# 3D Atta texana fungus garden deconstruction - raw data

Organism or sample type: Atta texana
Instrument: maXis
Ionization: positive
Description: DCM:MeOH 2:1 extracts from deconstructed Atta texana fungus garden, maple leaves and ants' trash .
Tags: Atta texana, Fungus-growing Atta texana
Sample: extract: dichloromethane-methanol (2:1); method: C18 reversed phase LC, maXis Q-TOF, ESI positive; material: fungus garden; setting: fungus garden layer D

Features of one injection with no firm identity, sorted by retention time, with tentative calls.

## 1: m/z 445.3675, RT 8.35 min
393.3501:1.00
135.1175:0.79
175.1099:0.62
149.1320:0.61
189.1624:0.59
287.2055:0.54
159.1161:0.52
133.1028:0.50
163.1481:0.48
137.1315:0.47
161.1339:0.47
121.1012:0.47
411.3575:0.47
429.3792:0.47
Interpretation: Tentative composition C29H49O3+. A better scan would help confirm this.

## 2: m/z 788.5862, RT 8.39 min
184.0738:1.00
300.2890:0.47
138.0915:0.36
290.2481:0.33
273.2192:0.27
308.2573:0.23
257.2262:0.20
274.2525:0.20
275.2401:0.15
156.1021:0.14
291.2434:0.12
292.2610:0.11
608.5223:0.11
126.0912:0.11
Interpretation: Mass differences fit C6H12O6 to 608.5223. Low-mass fragments fit 156.1021 C8H14NO2+, 138.0915 C8H12NO+, 126.0912 C7H12NO+.

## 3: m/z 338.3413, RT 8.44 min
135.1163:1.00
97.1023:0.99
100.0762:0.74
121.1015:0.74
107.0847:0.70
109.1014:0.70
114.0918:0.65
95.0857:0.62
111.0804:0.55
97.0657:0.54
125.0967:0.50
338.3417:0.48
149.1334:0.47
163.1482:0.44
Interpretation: Tentatively the lipid FA 22:1 amide (C22H43NO, [M+H]+). (p = 0.51)

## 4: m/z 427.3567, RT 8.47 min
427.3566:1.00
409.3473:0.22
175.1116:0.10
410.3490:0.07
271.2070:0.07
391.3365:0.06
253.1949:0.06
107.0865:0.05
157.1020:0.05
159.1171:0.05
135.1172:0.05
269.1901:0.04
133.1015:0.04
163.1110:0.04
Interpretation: Peaks explained: 409.3473 C29H45O+, 175.1116 C12H15O+. Ion C29H47O2+, likely [M+H]+ of C29H46O2; structure open. Likely class: Steroids and steroid derivatives. (p = 0.79)

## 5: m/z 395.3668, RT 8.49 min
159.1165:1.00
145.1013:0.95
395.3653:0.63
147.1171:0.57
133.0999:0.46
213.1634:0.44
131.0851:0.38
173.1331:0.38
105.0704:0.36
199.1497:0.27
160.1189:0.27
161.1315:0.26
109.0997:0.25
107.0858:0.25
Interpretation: Tentative composition C29H47+. Likely class: Steroids and steroid derivatives. (p = 0.88).
Possible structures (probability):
Ikshusterol, CCC(CCC(C)C1CCC2C3C(O)C=C4CC(O)CCC4(C)C3CCC12C)C(C)C as [M+H-2H2O]+ (19%)
Stigmast-4-ene-3,6-diol, CCC(CCC(C)C1CCC2C3CC(O)C4=CC(O)CCC4(C)C3CCC12C)C(C)C as [M+H-2H2O]+ (4%)
CCC(CCC(C)C1CCC2C3C=CC4=CC=CCC4(C)C3CCC12C)C(C)C as [M+H]+ (4%)
other (73%)

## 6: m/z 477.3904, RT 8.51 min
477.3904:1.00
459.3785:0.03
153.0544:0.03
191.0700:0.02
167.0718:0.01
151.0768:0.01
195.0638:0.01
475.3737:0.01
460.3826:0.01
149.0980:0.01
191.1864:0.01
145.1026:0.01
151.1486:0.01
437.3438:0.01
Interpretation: Mass differences fit H2O to 459.3785. Low-mass fragments fit 151.1486 C11H19+.

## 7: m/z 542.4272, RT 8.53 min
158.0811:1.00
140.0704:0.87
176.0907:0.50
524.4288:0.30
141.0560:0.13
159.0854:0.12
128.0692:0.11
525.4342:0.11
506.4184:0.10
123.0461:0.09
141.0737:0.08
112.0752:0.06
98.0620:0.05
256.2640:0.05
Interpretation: Low-mass fragments fit 158.0811 C7H12NO3+.

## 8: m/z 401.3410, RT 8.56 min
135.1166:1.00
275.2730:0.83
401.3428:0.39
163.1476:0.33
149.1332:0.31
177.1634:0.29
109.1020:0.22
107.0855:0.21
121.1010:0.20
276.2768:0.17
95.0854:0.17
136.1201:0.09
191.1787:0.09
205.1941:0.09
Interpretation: Assigned ions: 275.2730 C20H35+, 177.1634 C13H21+, 163.1476 C12H19+, 149.1332 C11H17+. Ion C27H45O2+, likely [M+H]+ of C27H44O2; structure open. (p = 0.81)

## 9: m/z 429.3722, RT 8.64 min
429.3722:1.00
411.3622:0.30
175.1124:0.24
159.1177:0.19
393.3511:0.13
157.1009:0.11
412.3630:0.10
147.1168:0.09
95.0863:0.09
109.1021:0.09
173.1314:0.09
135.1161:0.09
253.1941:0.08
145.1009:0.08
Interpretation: Fragment formulas: 411.3622 C29H47O+, 393.3511 C29H45+, 175.1124 C12H15O+, 159.1177 C12H15+. [M+H]+ of C29H48O2; a weak lead is CCC(CCC(C)C1CCC2C3C(=O)C=C4CC(O)CCC4(C)C3CCC12C)C(C)C or something close to it. Likely class: Steroids and steroid derivatives. (p = 0.51).
Possible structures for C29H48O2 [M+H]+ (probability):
CCC(CCC(C)C1CCC2C3C(=O)C=C4CC(O)CCC4(C)C3CCC12C)C(C)C (35%)
CCC(CCC(C)C1CCC2C3C(C=O)=C4CC(O)CCC4(C)C3CCC12C)C(C)C (7%)
Stigmastane-3,6-dione, CCC(CCC(C)C1CCC2C3CC(=O)C4CC(=O)CCC4(C)C3CCC12C)C(C)C (5%)
other (53%)

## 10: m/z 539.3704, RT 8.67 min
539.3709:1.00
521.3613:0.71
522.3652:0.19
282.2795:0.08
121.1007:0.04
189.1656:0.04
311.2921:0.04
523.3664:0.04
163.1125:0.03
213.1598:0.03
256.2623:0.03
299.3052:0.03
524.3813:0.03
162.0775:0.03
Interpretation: Tentative composition C32H52NaO5+. A better scan would help confirm this. (p = 0.79)

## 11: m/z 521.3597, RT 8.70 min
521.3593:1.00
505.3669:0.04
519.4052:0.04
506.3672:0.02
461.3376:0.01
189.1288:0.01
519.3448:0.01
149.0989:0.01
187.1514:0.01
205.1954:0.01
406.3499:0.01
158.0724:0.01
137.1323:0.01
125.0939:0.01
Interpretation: Fragments: 461.3376 C30H46NaO2+, 205.1954 C15H25+, 137.1323 C10H17+, 125.0939 C6H14NaO+. Tentative composition C32H50NaO4+.

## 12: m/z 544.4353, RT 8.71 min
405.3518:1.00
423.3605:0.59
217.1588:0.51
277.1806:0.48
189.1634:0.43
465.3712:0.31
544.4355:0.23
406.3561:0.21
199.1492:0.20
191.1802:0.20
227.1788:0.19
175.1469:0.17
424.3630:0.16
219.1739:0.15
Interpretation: Peaks explained: 423.3605 C30H47O+, 217.1588 C15H21O+. Ion formula C34H58NO4+; adduct and structure open. (p = 0.96)

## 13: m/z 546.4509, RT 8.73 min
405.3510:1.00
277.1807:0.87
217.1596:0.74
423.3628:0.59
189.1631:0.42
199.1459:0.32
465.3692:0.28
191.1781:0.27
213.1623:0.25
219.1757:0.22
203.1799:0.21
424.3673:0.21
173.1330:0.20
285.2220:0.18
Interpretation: Assigned ions: 277.1807 C17H25O3+, 217.1596 C15H21O+. Ion C34H60NO4+, likely [M+NH4]+ of C34H56O4; structure open.

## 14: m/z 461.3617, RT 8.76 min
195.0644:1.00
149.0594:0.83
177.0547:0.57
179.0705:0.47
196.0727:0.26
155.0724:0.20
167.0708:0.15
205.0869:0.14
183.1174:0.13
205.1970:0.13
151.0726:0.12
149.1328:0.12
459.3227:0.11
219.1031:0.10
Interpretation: [M+H]+ of C29H48O4; a weak lead is Cc1c(C)c2c(c(C(=O)O)c1O)CCC(C)(CCCC(C)CCCC(C)CCCC(C)C)O2 or something close to it. Likely class: Prenol lipids. A better scan would help confirm this. (p = 0.51).
Possible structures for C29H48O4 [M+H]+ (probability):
Cc1c(C)c2c(c(C(=O)O)c1O)CCC(C)(CCCC(C)CCCC(C)CCCC(C)C)O2 (20%)
Cc1c(O)c(C)c(C(=O)O)c2c1CCC(C)(CCCC(C)CCCC(C)CCCC(C)C)O2 (7%)
CCCCCCCCCCCCCCCCC1(C)CCc2c(c(C)c(C)c(O)c2C(=O)O)O1 (5%)
Cc1c(O)c(C(=O)O)c(C)c2c1CCC(C)(CCCC(C)CCCC(C)CCCC(C)C)O2 (in silico) (3%)
other (65%)

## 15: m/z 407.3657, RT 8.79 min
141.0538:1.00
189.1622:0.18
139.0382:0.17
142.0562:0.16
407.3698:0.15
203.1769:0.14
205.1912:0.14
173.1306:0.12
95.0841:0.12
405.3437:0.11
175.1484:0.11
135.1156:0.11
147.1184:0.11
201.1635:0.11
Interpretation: Ion formula C30H47+; adduct and structure open. A better scan would help confirm this. Much of the strong signal is not assigned to this ion.

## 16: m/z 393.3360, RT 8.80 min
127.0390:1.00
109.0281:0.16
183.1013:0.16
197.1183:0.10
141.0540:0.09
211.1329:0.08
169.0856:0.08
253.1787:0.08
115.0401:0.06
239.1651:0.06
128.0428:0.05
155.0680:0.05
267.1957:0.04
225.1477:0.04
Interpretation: Tentative composition C25H45O3+. A better scan would help confirm this. (p = 0.82)

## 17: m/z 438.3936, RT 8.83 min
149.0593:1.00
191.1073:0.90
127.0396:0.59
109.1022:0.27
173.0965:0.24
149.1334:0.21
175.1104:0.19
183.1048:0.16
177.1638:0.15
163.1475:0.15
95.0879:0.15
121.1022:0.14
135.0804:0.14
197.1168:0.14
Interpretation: Tentative composition C27H52NO3+. A better scan would help confirm this. (p = 0.81)

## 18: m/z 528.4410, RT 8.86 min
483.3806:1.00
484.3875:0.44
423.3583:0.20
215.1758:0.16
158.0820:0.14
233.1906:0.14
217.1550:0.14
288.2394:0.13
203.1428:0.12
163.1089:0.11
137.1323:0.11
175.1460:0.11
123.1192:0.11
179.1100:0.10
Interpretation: Tentative composition C34H58NO3+. A better scan would help confirm this. (p = 0.76)

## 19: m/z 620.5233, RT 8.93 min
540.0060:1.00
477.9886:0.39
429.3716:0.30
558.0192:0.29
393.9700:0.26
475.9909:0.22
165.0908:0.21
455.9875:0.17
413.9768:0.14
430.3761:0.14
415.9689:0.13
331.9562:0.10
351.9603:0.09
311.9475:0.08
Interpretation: Peaks explained: 429.3716 C29H49O2+, 165.0908 C10H13O2+. Tentative composition C38H70NO5+. Much of the strong signal is not assigned to this ion.

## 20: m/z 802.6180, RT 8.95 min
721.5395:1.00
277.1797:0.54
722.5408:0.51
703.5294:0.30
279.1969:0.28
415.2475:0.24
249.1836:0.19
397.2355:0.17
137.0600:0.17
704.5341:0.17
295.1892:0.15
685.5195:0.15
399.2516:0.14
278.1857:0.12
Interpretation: Fragment formulas: 721.5395 C46H73O6+, 277.1797 C17H25O3+. Tentative composition C48H84NO8+. (p = 0.56)

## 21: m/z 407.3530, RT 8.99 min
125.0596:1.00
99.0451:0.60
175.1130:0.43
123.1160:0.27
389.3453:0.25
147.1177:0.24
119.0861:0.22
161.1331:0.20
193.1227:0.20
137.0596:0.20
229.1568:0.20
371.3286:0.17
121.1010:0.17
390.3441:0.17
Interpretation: Tentative composition C26H47O3+. A better scan would help confirm this.

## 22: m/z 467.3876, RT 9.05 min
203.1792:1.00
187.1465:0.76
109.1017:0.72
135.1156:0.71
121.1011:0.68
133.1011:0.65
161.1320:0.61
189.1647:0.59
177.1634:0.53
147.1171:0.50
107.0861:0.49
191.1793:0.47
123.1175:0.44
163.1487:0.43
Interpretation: Fragment formulas: 203.1792 C15H23+, 177.1634 C13H21+, 161.1320 C12H17+, 109.1017 C8H13+. Ion C32H51O2+, likely [M+H]+ of C32H50O2; structure open. Likely class: Prenol lipids. (p = 0.85)

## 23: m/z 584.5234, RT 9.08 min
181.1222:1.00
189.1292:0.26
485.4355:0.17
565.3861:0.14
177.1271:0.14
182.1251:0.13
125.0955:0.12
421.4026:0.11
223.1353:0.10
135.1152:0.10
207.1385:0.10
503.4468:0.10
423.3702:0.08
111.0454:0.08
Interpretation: Main product ions: 485.4355 C33H57O2+, 181.1222 C11H17O2+. Ion C35H70NO5+, likely [M+NH4]+ of C35H66O5; structure open. (p = 0.75)

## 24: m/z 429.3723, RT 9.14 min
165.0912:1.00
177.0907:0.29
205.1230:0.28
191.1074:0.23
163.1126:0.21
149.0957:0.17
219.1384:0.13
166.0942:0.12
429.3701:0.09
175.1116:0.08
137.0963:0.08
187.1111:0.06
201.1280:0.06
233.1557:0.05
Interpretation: Fragments: 205.1230 C13H17O2+, 191.1074 C12H15O2+, 177.0907 C11H13O2+, 165.0912 C10H13O2+. Ion C29H49O2+, likely [M+H]+ of C29H48O2; structure open. Likely class: Prenol lipids. (p = 0.72).
Possible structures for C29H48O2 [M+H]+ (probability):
C=C(C)CCCC(C)CCCC(C)CCCC1(C)CCc2c(C)c(O)c(C)c(C)c2O1 (30%)
C=C(C)C(CCC(C)CCCC(C)C)CCC1(C)CCc2c(C)c(O)c(C)c(C)c2O1 (3%)
other (67%)

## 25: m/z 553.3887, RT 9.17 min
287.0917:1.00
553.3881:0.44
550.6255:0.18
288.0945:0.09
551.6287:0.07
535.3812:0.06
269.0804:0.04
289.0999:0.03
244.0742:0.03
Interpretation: Assigned ions: 287.0917 C16H15O5+, 269.0804 C16H13O4+. Ion C35H53O5+, likely [M+H]+ of C35H52O5; structure open. Likely class: Prenol lipids. (p = 0.89)

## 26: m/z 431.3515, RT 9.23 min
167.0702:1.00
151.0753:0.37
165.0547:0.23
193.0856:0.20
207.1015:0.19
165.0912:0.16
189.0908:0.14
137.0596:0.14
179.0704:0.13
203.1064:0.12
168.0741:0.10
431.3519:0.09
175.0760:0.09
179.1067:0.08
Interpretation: Peaks explained: 167.0702 C9H11O3+, 151.0753 C9H11O2+. Ion C28H47O3+, likely [M+H]+ of C28H46O3; structure open. (p = 0.72).
Possible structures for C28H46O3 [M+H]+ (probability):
CC1=C(C)C2=C(CCC(C)(CCCC(C)CCCC(C)CCCC(C)C)O2)C(=O)C1=O (11%)
CC(=CCC1=C(O)C(C)=C(C)C(=O)C1=O)CCCC(C)CCCC(C)CCCC(C)C (6%)
Cc1c(O)cc2c(c1C)OC(C)(CCCC(C)CCCC(C)CCCC(C)C)CC2=O (5%)
Cc1c(O)cc2c(c1C=O)OC(C)(CCCC(C)CCCC(C)CCCC(C)C)CC2 (3%)
other (75%)

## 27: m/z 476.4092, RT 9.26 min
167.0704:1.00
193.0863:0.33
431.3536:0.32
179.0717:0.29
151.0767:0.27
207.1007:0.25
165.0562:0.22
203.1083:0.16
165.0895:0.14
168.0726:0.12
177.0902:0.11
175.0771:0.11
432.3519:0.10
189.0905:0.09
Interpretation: Assigned ions: 431.3536 C28H47O3+, 193.0863 C11H13O3+, 167.0704 C9H11O3+. Tentative composition C30H54NO3+. (p = 0.75)

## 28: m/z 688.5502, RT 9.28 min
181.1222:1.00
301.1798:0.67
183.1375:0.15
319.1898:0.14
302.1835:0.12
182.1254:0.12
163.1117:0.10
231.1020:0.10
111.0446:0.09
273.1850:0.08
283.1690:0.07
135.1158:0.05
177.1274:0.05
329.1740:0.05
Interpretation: Tentative composition C42H74NO6+. Another ion of the same compound would help confirm this. (p = 0.71)

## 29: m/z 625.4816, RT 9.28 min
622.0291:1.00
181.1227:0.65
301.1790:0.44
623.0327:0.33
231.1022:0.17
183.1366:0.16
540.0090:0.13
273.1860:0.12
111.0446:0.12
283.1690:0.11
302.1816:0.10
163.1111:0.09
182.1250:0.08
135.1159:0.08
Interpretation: Low-mass fragments fit 111.0446 C6H7O2+.
